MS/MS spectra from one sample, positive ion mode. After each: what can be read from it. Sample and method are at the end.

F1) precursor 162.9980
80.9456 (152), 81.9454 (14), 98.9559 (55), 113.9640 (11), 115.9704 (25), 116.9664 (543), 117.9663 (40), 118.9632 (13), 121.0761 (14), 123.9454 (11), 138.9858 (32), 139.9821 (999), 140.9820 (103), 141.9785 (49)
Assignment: Likely inorganic or metal-containing ion. Confidence 0.80. Retention time: 1.7 min.

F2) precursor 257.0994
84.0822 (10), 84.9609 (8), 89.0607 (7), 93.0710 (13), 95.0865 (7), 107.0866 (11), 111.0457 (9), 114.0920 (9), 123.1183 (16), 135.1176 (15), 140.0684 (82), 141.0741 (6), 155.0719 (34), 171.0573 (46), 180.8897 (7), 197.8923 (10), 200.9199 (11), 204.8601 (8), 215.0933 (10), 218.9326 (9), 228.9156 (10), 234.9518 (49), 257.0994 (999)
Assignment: Fragments with one fitting formula: 123.1183 C9H15+, 107.0866 C8H11+, 93.0710 C7H9+. Retention time: 1.7 min.

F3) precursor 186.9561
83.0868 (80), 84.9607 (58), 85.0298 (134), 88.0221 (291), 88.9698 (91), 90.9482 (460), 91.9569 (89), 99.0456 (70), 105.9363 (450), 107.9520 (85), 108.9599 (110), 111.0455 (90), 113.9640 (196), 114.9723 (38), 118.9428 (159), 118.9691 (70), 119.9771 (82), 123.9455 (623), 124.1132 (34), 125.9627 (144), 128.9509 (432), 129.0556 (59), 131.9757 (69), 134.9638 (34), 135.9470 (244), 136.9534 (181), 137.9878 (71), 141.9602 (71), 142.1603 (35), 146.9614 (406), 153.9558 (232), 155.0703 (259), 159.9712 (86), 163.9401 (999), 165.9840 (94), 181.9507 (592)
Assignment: Likely inorganic or metal-containing ion. Confidence 0.80. Retention time: 1.7 min.

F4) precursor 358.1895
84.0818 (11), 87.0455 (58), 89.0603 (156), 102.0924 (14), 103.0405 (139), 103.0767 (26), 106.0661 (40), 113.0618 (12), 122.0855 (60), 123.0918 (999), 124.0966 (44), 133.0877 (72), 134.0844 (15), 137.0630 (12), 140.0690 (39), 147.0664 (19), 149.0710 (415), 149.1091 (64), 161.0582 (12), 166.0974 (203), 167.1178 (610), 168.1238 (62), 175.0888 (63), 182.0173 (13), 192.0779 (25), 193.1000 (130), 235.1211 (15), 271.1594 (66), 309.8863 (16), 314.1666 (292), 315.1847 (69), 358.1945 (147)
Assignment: Likely formula C18H23N5O3 ([M+H]+, ion C18H24N5O3+). A better scan would help confirm this. Confidence 0.78. Retention time: 1.8 min.

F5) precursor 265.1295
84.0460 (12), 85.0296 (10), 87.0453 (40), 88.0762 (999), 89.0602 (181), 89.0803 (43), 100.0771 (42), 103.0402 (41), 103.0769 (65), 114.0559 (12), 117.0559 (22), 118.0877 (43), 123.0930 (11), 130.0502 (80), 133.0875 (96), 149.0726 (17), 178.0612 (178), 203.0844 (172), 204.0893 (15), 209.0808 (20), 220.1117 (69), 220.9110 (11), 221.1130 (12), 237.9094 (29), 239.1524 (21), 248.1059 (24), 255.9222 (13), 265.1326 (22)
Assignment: Likely formula C12H16N4O3 ([M+H]+, ion C12H17N4O3+). Confidence 0.86. Retention time: 1.8 min.
Candidates for C12H16N4O3 [M+H]+, with the chance of each: NC(=O)Nc1cccc(NC(=O)N2CCOCC2)c1 (in silico) 0.10; NC(=O)Nc1ccc(NC(=O)N2CCOCC2)cc1 (in silico) 0.03; none of these 0.87

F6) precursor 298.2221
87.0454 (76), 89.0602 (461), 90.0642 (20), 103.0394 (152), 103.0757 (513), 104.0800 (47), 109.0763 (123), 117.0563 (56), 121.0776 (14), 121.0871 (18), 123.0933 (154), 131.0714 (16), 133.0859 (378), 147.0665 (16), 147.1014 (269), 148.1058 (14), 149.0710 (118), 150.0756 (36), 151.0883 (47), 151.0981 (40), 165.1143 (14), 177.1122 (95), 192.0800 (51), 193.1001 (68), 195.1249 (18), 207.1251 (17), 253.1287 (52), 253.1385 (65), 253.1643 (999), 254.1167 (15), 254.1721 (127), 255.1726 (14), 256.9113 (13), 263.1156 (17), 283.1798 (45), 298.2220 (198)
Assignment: Neutral losses: C2H7N to 253.1643. Tentative composition C13H32NO6+. Confidence 0.57. Retention time: 1.8 min.

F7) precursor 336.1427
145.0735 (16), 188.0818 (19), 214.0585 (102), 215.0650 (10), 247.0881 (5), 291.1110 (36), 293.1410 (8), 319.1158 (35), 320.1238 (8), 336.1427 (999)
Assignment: Neutral losses: NH3 to 319.1158. Tentative composition C16H19N5NaO2+. A better scan would help confirm this. Confidence 0.71. Retention time: 1.8 min.

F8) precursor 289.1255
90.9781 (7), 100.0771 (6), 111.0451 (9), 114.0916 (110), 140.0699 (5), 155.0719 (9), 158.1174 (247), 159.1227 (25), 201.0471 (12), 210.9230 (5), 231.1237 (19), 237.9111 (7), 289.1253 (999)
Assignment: The ion is C11H22NaO7+. This ion alone may not settle the call. Retention time: 1.8 min.

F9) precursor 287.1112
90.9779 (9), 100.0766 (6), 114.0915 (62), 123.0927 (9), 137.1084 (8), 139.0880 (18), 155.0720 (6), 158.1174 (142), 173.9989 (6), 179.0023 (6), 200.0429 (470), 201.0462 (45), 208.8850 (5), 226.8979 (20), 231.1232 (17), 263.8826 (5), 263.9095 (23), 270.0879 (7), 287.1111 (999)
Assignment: Likely formula C12H16N4O3 ([M+Na]+, ion C12H16N4NaO3+). This ion alone may not settle the call. Confidence 0.81. Retention time: 1.8 min.

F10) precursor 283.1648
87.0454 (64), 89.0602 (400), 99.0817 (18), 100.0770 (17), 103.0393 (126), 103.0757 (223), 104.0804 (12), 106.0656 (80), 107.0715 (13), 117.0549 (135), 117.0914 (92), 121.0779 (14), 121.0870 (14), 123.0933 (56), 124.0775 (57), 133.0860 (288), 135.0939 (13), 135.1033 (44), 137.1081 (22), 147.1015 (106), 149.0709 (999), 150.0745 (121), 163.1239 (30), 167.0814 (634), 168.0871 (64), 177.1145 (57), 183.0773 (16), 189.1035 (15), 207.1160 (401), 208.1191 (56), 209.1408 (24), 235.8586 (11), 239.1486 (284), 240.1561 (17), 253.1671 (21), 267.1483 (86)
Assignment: Tentative composition C14H23N2O4+. Confidence 0.53. Retention time: 1.8 min.

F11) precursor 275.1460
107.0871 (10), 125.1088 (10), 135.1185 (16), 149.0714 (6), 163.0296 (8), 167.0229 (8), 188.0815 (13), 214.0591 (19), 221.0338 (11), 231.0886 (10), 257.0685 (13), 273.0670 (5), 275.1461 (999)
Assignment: Tentative composition C11H24NaO6+. This ion alone may not settle the call. Retention time: 1.9 min.

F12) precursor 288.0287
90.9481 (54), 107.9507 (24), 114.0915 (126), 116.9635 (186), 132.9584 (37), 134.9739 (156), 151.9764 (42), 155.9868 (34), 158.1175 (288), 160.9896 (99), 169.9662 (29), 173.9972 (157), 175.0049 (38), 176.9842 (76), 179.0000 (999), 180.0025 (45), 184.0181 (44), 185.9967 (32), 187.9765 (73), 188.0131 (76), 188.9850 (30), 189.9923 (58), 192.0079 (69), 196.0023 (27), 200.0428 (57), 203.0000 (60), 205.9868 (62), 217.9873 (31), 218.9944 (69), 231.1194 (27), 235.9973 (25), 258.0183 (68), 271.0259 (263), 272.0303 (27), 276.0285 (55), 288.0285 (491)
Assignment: Likely iron adduct ion: FeC10H16O6+. Confidence 0.79. Retention time: 1.9 min.

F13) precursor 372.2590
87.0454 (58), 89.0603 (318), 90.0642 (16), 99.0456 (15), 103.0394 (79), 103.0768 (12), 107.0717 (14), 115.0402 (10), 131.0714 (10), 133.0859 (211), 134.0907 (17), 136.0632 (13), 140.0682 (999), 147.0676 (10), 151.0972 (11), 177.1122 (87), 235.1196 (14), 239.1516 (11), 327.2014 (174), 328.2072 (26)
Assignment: Neutral losses: C2H7N to 327.2014. The ion is C16H38NO8+. A better scan would help confirm this. Some main peaks are unassigned, so the spectrum may be mixed. Retention time: 1.9 min.

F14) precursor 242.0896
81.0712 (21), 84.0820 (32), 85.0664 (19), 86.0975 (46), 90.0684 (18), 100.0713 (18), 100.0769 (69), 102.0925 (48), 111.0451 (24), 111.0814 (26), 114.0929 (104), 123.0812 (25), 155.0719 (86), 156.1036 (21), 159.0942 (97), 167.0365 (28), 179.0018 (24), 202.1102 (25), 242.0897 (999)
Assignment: The ion is C11H13N3NaO2+. This ion alone may not settle the call. Retention time: 1.9 min.

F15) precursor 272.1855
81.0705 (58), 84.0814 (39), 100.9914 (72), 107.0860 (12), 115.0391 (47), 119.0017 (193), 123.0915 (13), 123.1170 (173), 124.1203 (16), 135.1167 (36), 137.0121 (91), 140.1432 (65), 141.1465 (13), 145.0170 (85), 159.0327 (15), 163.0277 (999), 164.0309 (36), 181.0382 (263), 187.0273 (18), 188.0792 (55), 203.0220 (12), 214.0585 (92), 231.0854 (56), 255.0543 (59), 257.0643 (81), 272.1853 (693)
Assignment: Tentative composition C14H26NO4+. A better scan would help confirm this. Some main peaks are unassigned, so the spectrum may be mixed. Retention time: 1.9 min.

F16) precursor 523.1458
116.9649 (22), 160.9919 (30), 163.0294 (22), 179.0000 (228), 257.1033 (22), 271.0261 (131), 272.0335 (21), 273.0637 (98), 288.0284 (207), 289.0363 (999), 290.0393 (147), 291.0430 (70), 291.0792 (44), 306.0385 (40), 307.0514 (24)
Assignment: Formula candidates: C23H28N2O10P+ (score 0.10, explains 97%). Retention time: 1.9 min.

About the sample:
Species: Homo sapiens
Mass spectrometer: Q Exactive
Preparation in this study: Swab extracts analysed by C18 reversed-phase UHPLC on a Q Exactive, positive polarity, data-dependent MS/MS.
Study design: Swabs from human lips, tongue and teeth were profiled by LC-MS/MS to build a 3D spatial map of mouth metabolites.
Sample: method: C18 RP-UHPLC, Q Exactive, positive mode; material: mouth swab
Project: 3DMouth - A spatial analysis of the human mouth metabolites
Keywords: Human, Swab, Mouth, Teeth
